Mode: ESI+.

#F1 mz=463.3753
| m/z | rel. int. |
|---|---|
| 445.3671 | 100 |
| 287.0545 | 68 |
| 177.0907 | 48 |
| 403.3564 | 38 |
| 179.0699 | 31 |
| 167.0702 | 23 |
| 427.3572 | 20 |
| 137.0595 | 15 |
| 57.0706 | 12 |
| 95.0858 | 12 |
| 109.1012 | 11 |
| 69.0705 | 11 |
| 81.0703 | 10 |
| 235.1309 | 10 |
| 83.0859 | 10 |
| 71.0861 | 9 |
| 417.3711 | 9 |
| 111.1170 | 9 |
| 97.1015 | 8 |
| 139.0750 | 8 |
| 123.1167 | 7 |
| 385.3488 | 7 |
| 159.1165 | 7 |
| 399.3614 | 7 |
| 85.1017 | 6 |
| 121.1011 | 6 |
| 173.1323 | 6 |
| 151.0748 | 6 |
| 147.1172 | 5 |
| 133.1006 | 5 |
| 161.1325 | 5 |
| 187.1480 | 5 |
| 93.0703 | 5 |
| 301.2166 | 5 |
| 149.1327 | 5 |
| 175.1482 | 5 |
Likely formula C29H50O4 ([M+H]+, ion C29H51O4+). (p = 0.83). Elutes at 454 s.
Structure candidates for C29H50O4 [M+H]+, most likely first: 0.09 Alpha-Tocospiro A, CC(=O)C1(O)C(C)=C(C)C(=O)C12CCC(C)(CCCC(C)CCCC(C)CCCC(C)C)O2; 0.05 CC1=C(C)C(=O)C2(CCC(C)(O)CCCC(C)CCCC(C)CCCC(C)C)OC2(C)C1=O; 0.04 CC(=O)C12OC(C)(CCCC(C)CCCC(C)CCCC(C)C)CCC1(O)C(=O)C(C)=C2C; 0.04 CC1=C(CCC(C)(O)CCCC(C)CCCC(C)CCCC(C)C)C(=O)C2(C)OC2(C)C1=O; 0.78 not listed
Annotated peaks: 57.0706: C4H9+; 69.0705: C5H9+; 71.0861: C5H11+; 81.0703: C6H9+; 83.0859: C6H11+; 85.1017: C6H13+; 93.0703: C7H9+; 95.0858: C7H11+; 97.1015: C7H13+; 109.1012: C8H13+; 111.1170: C8H15+; 121.1011: C9H13+; 123.1167: C9H15+; 133.1006: C10H13+; 137.0595: C8H9O2+; 139.0750: C8H11O2+; 147.1172: C11H15+; 149.1327: C11H17+; 151.0748: C9H11O2+; 159.1165: C12H15+; 161.1325: C12H17+; 167.0702: C9H11O3+; 173.1323: C13H17+; 175.1482: C13H19+; 177.0907: C11H13O2+; 179.0699: C10H11O3+; 187.1480: C14H19+; 399.3614: C28H47O+ (loss of CH2O2 + H2O); 403.3564: C27H47O2+ (loss of C2H4O2); 417.3711: C28H49O2+ (loss of CH2O2); 427.3572: C29H47O2+ (loss of 2 H2O); 445.3671: C29H49O3+ (loss of H2O)

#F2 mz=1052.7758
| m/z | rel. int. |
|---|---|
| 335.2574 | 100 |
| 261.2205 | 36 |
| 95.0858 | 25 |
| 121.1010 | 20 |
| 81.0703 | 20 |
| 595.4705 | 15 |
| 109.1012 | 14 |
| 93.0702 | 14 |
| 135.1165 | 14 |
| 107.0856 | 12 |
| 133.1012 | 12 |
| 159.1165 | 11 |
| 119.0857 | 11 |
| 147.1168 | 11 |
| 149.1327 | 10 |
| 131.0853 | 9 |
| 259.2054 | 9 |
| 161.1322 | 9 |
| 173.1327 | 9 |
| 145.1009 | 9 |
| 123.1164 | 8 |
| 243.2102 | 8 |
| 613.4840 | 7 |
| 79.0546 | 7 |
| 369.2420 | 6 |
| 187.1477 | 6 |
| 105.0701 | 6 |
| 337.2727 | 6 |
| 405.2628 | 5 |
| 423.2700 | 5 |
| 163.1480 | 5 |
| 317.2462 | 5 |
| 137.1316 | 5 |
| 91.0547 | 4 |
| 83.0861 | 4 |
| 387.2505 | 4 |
Low-mass fragments fit 173.1327 C13H17+, 161.1322 C12H17+, 159.1165 C12H15+, 149.1327 C11H17+, 147.1168 C11H15+, 145.1009 C11H13+, 135.1165 C10H15+, 133.1012 C10H13+, 131.0853 C10H11+, 123.1164 C9H15+, 121.1010 C9H13+, 119.0857 C9H11+, 109.1012 C8H13+, 107.0856 C8H11+, 105.0701 C8H9+, 95.0858 C7H11+, 93.0702 C7H9+, 81.0703 C6H9+, 79.0546 C6H7+. Elutes at 455 s.

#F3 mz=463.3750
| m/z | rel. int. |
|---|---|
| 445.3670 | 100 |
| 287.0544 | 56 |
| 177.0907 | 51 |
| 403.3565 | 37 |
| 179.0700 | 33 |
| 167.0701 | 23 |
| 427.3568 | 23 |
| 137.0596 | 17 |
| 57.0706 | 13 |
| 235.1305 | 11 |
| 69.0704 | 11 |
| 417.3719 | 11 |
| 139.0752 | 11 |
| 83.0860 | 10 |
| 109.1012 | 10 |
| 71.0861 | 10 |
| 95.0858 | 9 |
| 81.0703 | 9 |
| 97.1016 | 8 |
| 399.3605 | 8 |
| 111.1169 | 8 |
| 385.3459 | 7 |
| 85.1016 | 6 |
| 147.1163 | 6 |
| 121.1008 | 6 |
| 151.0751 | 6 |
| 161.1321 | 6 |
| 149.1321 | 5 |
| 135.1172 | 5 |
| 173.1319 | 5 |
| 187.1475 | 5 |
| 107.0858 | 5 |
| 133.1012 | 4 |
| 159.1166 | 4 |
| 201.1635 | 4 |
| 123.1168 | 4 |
Likely formula C29H50O4 ([M+H]+, ion C29H51O4+). (p = 0.83). Elutes at 455 s.
Structure candidates for C29H50O4 [M+H]+, most likely first: 0.09 Alpha-Tocospiro A, CC(=O)C1(O)C(C)=C(C)C(=O)C12CCC(C)(CCCC(C)CCCC(C)CCCC(C)C)O2; 0.05 CC1=C(C)C(=O)C2(CCC(C)(O)CCCC(C)CCCC(C)CCCC(C)C)OC2(C)C1=O; 0.04 CC(=O)C12OC(C)(CCCC(C)CCCC(C)CCCC(C)C)CCC1(O)C(=O)C(C)=C2C; 0.04 CC1=C(CCC(C)(O)CCCC(C)CCCC(C)CCCC(C)C)C(=O)C2(C)OC2(C)C1=O; 0.78 not listed
Annotated peaks: 57.0706: C4H9+; 69.0704: C5H9+; 71.0861: C5H11+; 81.0703: C6H9+; 83.0860: C6H11+; 85.1016: C6H13+; 95.0858: C7H11+; 97.1016: C7H13+; 107.0858: C8H11+; 109.1012: C8H13+; 111.1169: C8H15+; 121.1008: C9H13+; 133.1012: C10H13+; 135.1172: C10H15+; 137.0596: C8H9O2+; 139.0752: C8H11O2+; 147.1163: C11H15+; 149.1321: C11H17+; 151.0751: C9H11O2+; 159.1166: C12H15+; 161.1321: C12H17+; 167.0701: C9H11O3+; 173.1319: C13H17+; 177.0907: C11H13O2+; 179.0700: C10H11O3+; 187.1475: C14H19+; 201.1635: C15H21+; 385.3459: C27H45O+ (loss of C2H6O3); 399.3605: C28H47O+ (loss of CH2O2 + H2O); 403.3565: C27H47O2+ (loss of C2H4O2); 417.3719: C28H49O2+ (loss of CH2O2); 427.3568: C29H47O2+ (loss of 2 H2O); 445.3670: C29H49O3+ (loss of H2O)

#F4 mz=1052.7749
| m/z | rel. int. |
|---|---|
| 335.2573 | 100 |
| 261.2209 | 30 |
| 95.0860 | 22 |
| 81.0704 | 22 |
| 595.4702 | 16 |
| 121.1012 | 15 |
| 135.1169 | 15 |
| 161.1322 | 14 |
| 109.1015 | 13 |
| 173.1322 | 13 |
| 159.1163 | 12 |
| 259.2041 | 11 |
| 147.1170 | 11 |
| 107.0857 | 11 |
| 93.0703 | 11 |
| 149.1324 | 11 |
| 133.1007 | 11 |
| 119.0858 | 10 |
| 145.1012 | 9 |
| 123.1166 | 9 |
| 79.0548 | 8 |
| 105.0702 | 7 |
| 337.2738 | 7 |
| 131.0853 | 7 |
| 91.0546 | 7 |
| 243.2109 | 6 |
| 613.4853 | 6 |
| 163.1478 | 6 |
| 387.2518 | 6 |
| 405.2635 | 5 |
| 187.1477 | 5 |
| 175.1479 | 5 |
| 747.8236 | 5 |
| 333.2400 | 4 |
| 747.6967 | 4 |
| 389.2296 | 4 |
Low-mass fragments fit 173.1322 C13H17+, 163.1478 C12H19+, 161.1322 C12H17+, 159.1163 C12H15+, 149.1324 C11H17+, 147.1170 C11H15+, 145.1012 C11H13+, 135.1169 C10H15+, 133.1007 C10H13+, 131.0853 C10H11+, 123.1166 C9H15+, 121.1012 C9H13+, 119.0858 C9H11+, 109.1015 C8H13+, 107.0857 C8H11+, 105.0702 C8H9+, 95.0860 C7H11+, 93.0703 C7H9+, 91.0546 C7H7+, 81.0704 C6H9+, 79.0548 C6H7+. Elutes at 456 s.

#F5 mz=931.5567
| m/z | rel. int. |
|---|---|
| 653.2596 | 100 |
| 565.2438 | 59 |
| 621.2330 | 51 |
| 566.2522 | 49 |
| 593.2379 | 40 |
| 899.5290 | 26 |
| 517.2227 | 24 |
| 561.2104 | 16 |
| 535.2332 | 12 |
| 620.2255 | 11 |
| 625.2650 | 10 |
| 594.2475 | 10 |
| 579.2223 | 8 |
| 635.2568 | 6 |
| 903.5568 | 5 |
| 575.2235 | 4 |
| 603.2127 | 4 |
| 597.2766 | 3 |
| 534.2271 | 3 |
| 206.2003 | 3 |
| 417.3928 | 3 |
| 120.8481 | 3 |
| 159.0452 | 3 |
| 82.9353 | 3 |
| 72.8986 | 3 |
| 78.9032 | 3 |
Best ion formula, uncertain: C56H75N4O8+. (p = 0.54). Elutes at 456 s.
Structure candidates for C56H74N4O8 [M+H]+, most likely first: 0.16 C=CC1=C(C)C2=NC1=CC1=NC(=C(CC)C1=CO)C=C1N=C3C(=C1C)C(=O)OC(OC)(C(=O)OC)C3=C1NC(=C2)C(C)C1CCC(=O)OCC=C(C)CCCC(C)CCCC(C)CCCC(C)C; 0.13 C=CC1=C(C)C2=NC1=CC1=NC(=C(CC)C1=CO)C=C1N=C(C(C(=O)OC)=C1C)C(C(=O)C(=O)OC)=C1NC(=C2)C(C)C1CCC(=O)OCC=C(C)CCCC(C)CCCC(C)CCCC(C)C; 0.71 not listed
Annotated peaks: 561.2104: C30H31N3O8+•; 565.2438: C33H33N4O5+; 579.2223: C33H31N4O6+; 593.2379: C34H33N4O6+; 594.2475: C36H36NO7+; 620.2255: C37H34NO8+; 621.2330: C35H33N4O7+; 625.2650: C35H37N4O7+; 653.2596: C36H37N4O8+; 899.5290: C55H71N4O7+ (loss of CH4O)

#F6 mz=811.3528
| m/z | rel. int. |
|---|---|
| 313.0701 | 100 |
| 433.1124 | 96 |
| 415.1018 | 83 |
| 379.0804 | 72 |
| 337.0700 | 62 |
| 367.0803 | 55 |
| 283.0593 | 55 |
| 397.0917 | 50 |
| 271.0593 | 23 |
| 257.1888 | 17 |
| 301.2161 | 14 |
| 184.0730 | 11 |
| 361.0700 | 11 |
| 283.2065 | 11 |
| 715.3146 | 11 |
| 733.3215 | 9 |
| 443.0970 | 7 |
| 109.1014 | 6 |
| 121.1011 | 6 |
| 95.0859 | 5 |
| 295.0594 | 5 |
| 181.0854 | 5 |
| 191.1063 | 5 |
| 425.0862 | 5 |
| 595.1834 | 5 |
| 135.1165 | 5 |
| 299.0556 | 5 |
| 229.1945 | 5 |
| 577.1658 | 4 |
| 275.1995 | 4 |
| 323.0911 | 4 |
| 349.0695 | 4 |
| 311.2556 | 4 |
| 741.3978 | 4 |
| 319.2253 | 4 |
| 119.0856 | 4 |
Low-mass fragments fit 121.1011 C9H13+, 109.1014 C8H13+, 95.0859 C7H11+. Elutes at 456 s.

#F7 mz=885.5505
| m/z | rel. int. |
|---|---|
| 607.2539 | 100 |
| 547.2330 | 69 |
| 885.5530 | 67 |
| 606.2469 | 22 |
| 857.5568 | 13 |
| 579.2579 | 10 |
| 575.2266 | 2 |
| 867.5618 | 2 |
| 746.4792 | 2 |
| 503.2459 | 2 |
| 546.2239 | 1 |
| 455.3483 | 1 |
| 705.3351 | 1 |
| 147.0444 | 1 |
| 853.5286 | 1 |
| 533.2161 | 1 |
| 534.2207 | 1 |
Tentatively Pheophytin-b, C=Cc1c(C)c2cc3nc(c4c5[nH]c(cc6nc(cc1[nH]2)C(C=O)=C6CC)c(C)c5C(=O)C4C(=O)OC)C(CCC(=O)OCC=C(C)CCCC(C)CCCC(C)CCCC(C)C)C3C or a related isomer (C55H72N4O6, [M+H]+). Likely class: Tetrapyrroles and derivatives. (p = 0.67). Elutes at 457 s.
Structure candidates for C55H72N4O6 [M+H]+, most likely first: 0.67 Pheophytin-b, C=Cc1c(C)c2cc3nc(c4c5[nH]c(cc6nc(cc1[nH]2)C(C=O)=C6CC)c(C)c5C(=O)C4C(=O)OC)C(CCC(=O)OCC=C(C)CCCC(C)CCCC(C)CCCC(C)C)C3C; 0.33 not listed
Annotated peaks: 547.2330: C33H31N4O4+; 579.2579: C34H35N4O5+; 606.2469: C35H34N4O6+•; 607.2539: C35H35N4O6+; 857.5568: C54H73N4O5+ (loss of CO); 885.5530: C55H73N4O6+ (precursor)

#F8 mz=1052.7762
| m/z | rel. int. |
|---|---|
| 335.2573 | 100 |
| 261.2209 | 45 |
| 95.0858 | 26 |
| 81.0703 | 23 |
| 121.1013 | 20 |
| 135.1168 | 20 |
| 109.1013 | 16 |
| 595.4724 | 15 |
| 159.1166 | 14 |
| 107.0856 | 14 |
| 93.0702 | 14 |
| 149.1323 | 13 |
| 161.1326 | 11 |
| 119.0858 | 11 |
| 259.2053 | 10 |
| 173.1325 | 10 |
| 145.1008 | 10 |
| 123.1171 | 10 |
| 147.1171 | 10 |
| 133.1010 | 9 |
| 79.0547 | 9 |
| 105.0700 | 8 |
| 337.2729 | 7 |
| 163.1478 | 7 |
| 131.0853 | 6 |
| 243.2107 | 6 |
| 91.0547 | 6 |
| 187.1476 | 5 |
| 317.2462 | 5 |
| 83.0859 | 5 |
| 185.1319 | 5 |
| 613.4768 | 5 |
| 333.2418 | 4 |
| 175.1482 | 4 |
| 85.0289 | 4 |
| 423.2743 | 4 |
Low-mass fragments fit 173.1325 C13H17+, 163.1478 C12H19+, 161.1326 C12H17+, 159.1166 C12H15+, 149.1323 C11H17+, 147.1171 C11H15+, 145.1008 C11H13+, 135.1168 C10H15+, 133.1010 C10H13+, 131.0853 C10H11+, 123.1171 C9H15+, 121.1013 C9H13+, 119.0858 C9H11+, 109.1013 C8H13+, 107.0856 C8H11+, 105.0700 C8H9+, 95.0858 C7H11+, 93.0702 C7H9+, 91.0547 C7H7+, 81.0703 C6H9+, 79.0547 C6H7+. Elutes at 457 s.

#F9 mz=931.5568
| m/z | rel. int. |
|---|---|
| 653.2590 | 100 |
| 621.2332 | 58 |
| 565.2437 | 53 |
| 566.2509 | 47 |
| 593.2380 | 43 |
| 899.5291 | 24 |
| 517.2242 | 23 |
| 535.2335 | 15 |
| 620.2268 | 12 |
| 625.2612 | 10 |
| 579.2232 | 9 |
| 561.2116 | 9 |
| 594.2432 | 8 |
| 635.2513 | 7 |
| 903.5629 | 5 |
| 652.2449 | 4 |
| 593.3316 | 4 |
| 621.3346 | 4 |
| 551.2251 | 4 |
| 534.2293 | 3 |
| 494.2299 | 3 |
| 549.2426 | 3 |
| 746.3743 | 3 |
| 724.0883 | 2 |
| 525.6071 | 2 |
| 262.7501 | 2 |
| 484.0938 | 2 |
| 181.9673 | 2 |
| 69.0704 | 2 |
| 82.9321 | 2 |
Best ion formula, uncertain: C56H75N4O8+. (p = 0.54). Elutes at 457 s.
Structure candidates for C56H74N4O8 [M+H]+, most likely first: 0.16 C=CC1=C(C)C2=NC1=CC1=NC(=C(CC)C1=CO)C=C1N=C3C(=C1C)C(=O)OC(OC)(C(=O)OC)C3=C1NC(=C2)C(C)C1CCC(=O)OCC=C(C)CCCC(C)CCCC(C)CCCC(C)C; 0.13 C=CC1=C(C)C2=NC1=CC1=NC(=C(CC)C1=CO)C=C1N=C(C(C(=O)OC)=C1C)C(C(=O)C(=O)OC)=C1NC(=C2)C(C)C1CCC(=O)OCC=C(C)CCCC(C)CCCC(C)CCCC(C)C; 0.71 not listed
Annotated peaks: 561.2116: C33H29N4O5+; 565.2437: C33H33N4O5+; 566.2509: C30H36N3O8+; 579.2232: C33H31N4O6+; 593.2380: C34H33N4O6+; 620.2268: C37H34NO8+; 621.2332: C35H33N4O7+; 635.2513: C36H35N4O7+; 653.2590: C36H37N4O8+; 899.5291: C55H71N4O7+ (loss of CH4O); 903.5629: C55H75N4O7+ (loss of CO)

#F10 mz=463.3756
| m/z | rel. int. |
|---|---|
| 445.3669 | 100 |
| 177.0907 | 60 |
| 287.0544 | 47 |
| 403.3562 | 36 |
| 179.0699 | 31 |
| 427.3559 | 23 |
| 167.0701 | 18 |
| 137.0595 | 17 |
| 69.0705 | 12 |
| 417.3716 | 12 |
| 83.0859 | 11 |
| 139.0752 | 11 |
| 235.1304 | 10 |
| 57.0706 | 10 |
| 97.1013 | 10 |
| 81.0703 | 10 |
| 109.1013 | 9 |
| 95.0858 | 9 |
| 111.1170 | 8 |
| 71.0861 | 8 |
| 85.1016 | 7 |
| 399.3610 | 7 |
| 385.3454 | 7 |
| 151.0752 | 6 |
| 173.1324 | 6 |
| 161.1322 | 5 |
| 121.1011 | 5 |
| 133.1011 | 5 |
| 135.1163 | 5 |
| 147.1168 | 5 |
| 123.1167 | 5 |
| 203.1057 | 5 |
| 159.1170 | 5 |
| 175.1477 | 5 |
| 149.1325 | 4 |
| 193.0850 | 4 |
Likely formula C29H50O4 ([M+H]+, ion C29H51O4+). (p = 0.84). Elutes at 458 s.
Structure candidates for C29H50O4 [M+H]+, most likely first: 0.09 Alpha-Tocospiro A, CC(=O)C1(O)C(C)=C(C)C(=O)C12CCC(C)(CCCC(C)CCCC(C)CCCC(C)C)O2; 0.05 CC1=C(C)C(=O)C2(CCC(C)(O)CCCC(C)CCCC(C)CCCC(C)C)OC2(C)C1=O; 0.04 CC(=O)C12OC(C)(CCCC(C)CCCC(C)CCCC(C)C)CCC1(O)C(=O)C(C)=C2C; 0.04 CC1=C(CCC(C)(O)CCCC(C)CCCC(C)CCCC(C)C)C(=O)C2(C)OC2(C)C1=O; 0.78 not listed
Annotated peaks: 57.0706: C4H9+; 69.0705: C5H9+; 71.0861: C5H11+; 81.0703: C6H9+; 83.0859: C6H11+; 85.1016: C6H13+; 95.0858: C7H11+; 97.1013: C7H13+; 109.1013: C8H13+; 111.1170: C8H15+; 121.1011: C9H13+; 123.1167: C9H15+; 133.1011: C10H13+; 135.1163: C10H15+; 137.0595: C8H9O2+; 139.0752: C8H11O2+; 147.1168: C11H15+; 149.1325: C11H17+; 151.0752: C9H11O2+; 159.1170: C12H15+; 161.1322: C12H17+; 167.0701: C9H11O3+; 173.1324: C13H17+; 175.1477: C13H19+; 177.0907: C11H13O2+; 179.0699: C10H11O3+; 193.0850: C11H13O3+; 203.1057: C13H15O2+; 385.3454: C27H45O+ (loss of C2H6O3); 399.3610: C28H47O+ (loss of CH2O2 + H2O); 403.3562: C27H47O2+ (loss of C2H4O2); 417.3716: C28H49O2+ (loss of CH2O2); 427.3559: C29H47O2+ (loss of 2 H2O); 445.3669: C29H49O3+ (loss of H2O)

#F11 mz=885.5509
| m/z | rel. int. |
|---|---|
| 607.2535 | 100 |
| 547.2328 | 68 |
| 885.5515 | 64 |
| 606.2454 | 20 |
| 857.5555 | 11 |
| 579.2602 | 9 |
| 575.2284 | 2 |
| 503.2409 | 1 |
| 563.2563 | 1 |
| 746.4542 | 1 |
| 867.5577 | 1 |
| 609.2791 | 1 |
Tentatively Pheophytin-b, C=Cc1c(C)c2cc3nc(c4c5[nH]c(cc6nc(cc1[nH]2)C(C=O)=C6CC)c(C)c5C(=O)C4C(=O)OC)C(CCC(=O)OCC=C(C)CCCC(C)CCCC(C)CCCC(C)C)C3C or a related isomer (C55H72N4O6, [M+H]+). Likely class: Tetrapyrroles and derivatives. (p = 0.67). Elutes at 458 s.
Structure candidates for C55H72N4O6 [M+H]+, most likely first: 0.67 Pheophytin-b, C=Cc1c(C)c2cc3nc(c4c5[nH]c(cc6nc(cc1[nH]2)C(C=O)=C6CC)c(C)c5C(=O)C4C(=O)OC)C(CCC(=O)OCC=C(C)CCCC(C)CCCC(C)CCCC(C)C)C3C; 0.33 not listed
Annotated peaks: 547.2328: C33H31N4O4+; 579.2602: C34H35N4O5+; 606.2454: C35H34N4O6+•; 607.2535: C35H35N4O6+; 857.5555: C54H73N4O5+ (loss of CO); 885.5515: C55H73N4O6+ (precursor)

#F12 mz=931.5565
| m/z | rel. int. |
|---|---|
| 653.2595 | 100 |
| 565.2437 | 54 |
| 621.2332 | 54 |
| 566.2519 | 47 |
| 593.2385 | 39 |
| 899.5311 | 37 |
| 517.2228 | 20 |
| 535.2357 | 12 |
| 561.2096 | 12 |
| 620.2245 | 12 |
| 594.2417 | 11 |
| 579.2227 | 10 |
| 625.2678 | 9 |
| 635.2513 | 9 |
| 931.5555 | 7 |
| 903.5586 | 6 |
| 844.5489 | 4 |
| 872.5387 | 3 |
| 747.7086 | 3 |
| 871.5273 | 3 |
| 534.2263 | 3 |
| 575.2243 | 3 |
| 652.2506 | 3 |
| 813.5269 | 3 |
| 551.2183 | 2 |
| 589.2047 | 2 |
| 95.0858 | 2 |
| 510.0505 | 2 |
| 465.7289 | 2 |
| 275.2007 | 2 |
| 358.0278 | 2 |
Best ion formula, uncertain: C56H75N4O8+. (p = 0.54). Elutes at 458 s.
Structure candidates for C56H74N4O8 [M+H]+, most likely first: 0.16 C=CC1=C(C)C2=NC1=CC1=NC(=C(CC)C1=CO)C=C1N=C3C(=C1C)C(=O)OC(OC)(C(=O)OC)C3=C1NC(=C2)C(C)C1CCC(=O)OCC=C(C)CCCC(C)CCCC(C)CCCC(C)C; 0.13 C=CC1=C(C)C2=NC1=CC1=NC(=C(CC)C1=CO)C=C1N=C(C(C(=O)OC)=C1C)C(C(=O)C(=O)OC)=C1NC(=C2)C(C)C1CCC(=O)OCC=C(C)CCCC(C)CCCC(C)CCCC(C)C; 0.71 not listed
Annotated peaks: 561.2096: C30H31N3O8+•; 565.2437: C33H33N4O5+; 579.2227: C33H31N4O6+; 593.2385: C34H33N4O6+; 620.2245: C35H32N4O7+•; 621.2332: C35H33N4O7+; 625.2678: C35H37N4O7+; 635.2513: C36H35N4O7+; 653.2595: C36H37N4O8+; 899.5311: C55H71N4O7+ (loss of CH4O); 931.5555: C56H75N4O8+ (precursor)

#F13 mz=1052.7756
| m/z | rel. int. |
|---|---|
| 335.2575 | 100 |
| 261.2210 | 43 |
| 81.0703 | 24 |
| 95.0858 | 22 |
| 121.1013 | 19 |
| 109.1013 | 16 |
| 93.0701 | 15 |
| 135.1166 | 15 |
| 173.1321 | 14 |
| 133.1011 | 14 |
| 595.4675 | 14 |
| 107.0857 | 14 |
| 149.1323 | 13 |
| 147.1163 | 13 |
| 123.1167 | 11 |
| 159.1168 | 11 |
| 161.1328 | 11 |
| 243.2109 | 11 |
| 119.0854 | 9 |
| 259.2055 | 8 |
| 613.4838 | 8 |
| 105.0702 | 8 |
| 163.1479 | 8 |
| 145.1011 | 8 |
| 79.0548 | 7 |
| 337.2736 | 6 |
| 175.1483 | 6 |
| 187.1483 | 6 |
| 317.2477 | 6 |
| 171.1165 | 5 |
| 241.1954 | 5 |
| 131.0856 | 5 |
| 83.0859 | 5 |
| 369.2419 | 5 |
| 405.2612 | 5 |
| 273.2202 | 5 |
Low-mass fragments fit 173.1321 C13H17+, 171.1165 C13H15+, 163.1479 C12H19+, 161.1328 C12H17+, 159.1168 C12H15+, 149.1323 C11H17+, 147.1163 C11H15+, 145.1011 C11H13+, 135.1166 C10H15+, 133.1011 C10H13+, 123.1167 C9H15+, 121.1013 C9H13+, 119.0854 C9H11+, 109.1013 C8H13+, 107.0857 C8H11+, 105.0702 C8H9+, 95.0858 C7H11+, 93.0701 C7H9+, 81.0703 C6H9+, 79.0548 C6H7+. Elutes at 458 s.

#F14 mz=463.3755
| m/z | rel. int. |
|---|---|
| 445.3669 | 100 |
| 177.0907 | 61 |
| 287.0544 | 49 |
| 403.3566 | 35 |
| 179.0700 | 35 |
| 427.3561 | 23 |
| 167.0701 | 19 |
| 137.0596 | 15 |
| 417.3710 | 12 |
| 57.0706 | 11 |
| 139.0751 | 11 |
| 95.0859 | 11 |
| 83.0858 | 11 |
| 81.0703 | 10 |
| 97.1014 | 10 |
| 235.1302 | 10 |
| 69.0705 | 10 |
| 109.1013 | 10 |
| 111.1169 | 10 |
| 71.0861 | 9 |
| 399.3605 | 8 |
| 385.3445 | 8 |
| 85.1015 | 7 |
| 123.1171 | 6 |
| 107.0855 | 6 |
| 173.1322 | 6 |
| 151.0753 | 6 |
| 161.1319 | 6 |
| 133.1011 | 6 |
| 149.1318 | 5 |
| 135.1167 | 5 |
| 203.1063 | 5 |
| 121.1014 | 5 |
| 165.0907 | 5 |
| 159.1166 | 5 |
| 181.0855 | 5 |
Likely formula C29H50O4 ([M+H]+, ion C29H51O4+). (p = 0.81). Elutes at 459 s.
Structure candidates for C29H50O4 [M+H]+, most likely first: 0.12 CC1=C(C)C(=O)C2(CCC(C)(O)CCCC(C)CCCC(C)CCCC(C)C)OC2(C)C1=O; 0.11 Alpha-Tocospiro A, CC(=O)C1(O)C(C)=C(C)C(=O)C12CCC(C)(CCCC(C)CCCC(C)CCCC(C)C)O2; 0.11 CC1=C(CCC(C)(O)CCCC(C)CCCC(C)CCCC(C)C)C(=O)C2(C)OC2(C)C1=O; 0.05 CC(=O)C12OC(C)(CCCC(C)CCCC(C)CCCC(C)C)CCC1(O)C(=O)C(C)=C2C; 0.03 CC1=C2CCC(C)(CCCC(C)CCCC(C)CCCC(C)C)OC23OC3(C)C(C)(O)C1=O; 0.58 not listed
Annotated peaks: 57.0706: C4H9+; 69.0705: C5H9+; 71.0861: C5H11+; 81.0703: C6H9+; 83.0858: C6H11+; 85.1015: C6H13+; 95.0859: C7H11+; 97.1014: C7H13+; 107.0855: C8H11+; 109.1013: C8H13+; 111.1169: C8H15+; 121.1014: C9H13+; 123.1171: C9H15+; 133.1011: C10H13+; 135.1167: C10H15+; 137.0596: C8H9O2+; 139.0751: C8H11O2+; 149.1318: C11H17+; 151.0753: C9H11O2+; 159.1166: C12H15+; 161.1319: C12H17+; 165.0907: C10H13O2+; 167.0701: C9H11O3+; 173.1322: C13H17+; 177.0907: C11H13O2+; 179.0700: C10H11O3+; 181.0855: C10H13O3+; 203.1063: C13H15O2+; 399.3605: C28H47O+ (loss of CH2O2 + H2O); 403.3566: C27H47O2+ (loss of C2H4O2); 417.3710: C28H49O2+ (loss of CH2O2); 427.3561: C29H47O2+ (loss of 2 H2O); 445.3669: C29H49O3+ (loss of H2O)

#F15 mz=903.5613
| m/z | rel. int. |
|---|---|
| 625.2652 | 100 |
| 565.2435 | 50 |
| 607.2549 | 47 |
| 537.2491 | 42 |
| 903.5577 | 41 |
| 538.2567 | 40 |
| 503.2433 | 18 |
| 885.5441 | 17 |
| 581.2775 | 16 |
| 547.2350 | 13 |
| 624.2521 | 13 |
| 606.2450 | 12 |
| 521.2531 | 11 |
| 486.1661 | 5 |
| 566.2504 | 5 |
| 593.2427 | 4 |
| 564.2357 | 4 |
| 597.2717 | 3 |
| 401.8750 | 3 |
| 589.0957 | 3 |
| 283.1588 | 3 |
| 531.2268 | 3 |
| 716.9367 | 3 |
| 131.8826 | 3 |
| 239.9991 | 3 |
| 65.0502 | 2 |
Tentatively C=Cc1c(C)c2cc3nc(c4c5nc(cc6[nH]c(cc1[nH]2)c(C)c6CC)C(C)=C5C(=O)OC4(O)C(=O)OC)C(CCC(=O)OCC=C(C)CCCC(C)CCCC(C)CCCC(C)C)C3C or a related isomer (C55H74N4O7, [M+H]+). Likely class: Tetrapyrroles and derivatives. (p = 0.62). Elutes at 459 s.
Structure candidates for C55H74N4O7 [M+H]+, most likely first: 0.62 C=Cc1c(C)c2cc3nc(c4c5nc(cc6[nH]c(cc1[nH]2)c(C)c6CC)C(C)=C5C(=O)OC4(O)C(=O)OC)C(CCC(=O)OCC=C(C)CCCC(C)CCCC(C)CCCC(C)C)C3C; 0.38 not listed
Annotated peaks: 486.1661: C27H24N3O6+; 537.2491: C32H33N4O4+; 547.2350: C33H31N4O4+; 565.2435: C33H33N4O5+; 581.2775: C34H37N4O5+; 593.2427: C34H33N4O6+; 606.2450: C35H34N4O6+•; 607.2549: C35H35N4O6+; 625.2652: C35H37N4O7+; 903.5577: C55H75N4O7+ (precursor)

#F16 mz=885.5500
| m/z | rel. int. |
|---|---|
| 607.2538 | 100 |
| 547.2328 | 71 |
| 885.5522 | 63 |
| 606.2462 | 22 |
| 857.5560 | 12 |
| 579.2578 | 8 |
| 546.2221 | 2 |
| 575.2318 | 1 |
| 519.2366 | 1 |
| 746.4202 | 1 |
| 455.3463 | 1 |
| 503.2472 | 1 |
Tentatively Pheophytin-b, C=Cc1c(C)c2cc3nc(c4c5[nH]c(cc6nc(cc1[nH]2)C(C=O)=C6CC)c(C)c5C(=O)C4C(=O)OC)C(CCC(=O)OCC=C(C)CCCC(C)CCCC(C)CCCC(C)C)C3C or a related isomer (C55H72N4O6, [M+H]+). Likely class: Tetrapyrroles and derivatives. (p = 0.67). Elutes at 459 s.
Structure candidates for C55H72N4O6 [M+H]+, most likely first: 0.67 Pheophytin-b, C=Cc1c(C)c2cc3nc(c4c5[nH]c(cc6nc(cc1[nH]2)C(C=O)=C6CC)c(C)c5C(=O)C4C(=O)OC)C(CCC(=O)OCC=C(C)CCCC(C)CCCC(C)CCCC(C)C)C3C; 0.33 not listed
Annotated peaks: 547.2328: C33H31N4O4+; 579.2578: C34H35N4O5+; 606.2462: C35H34N4O6+•; 607.2538: C35H35N4O6+; 857.5560: C54H73N4O5+ (loss of CO); 885.5522: C55H73N4O6+ (precursor)

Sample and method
Sample origin: Vitex agnus-castus
MS platform: Orbitrap Fusion
Setting: botanical garden, adult live plants
Material: flower
Title: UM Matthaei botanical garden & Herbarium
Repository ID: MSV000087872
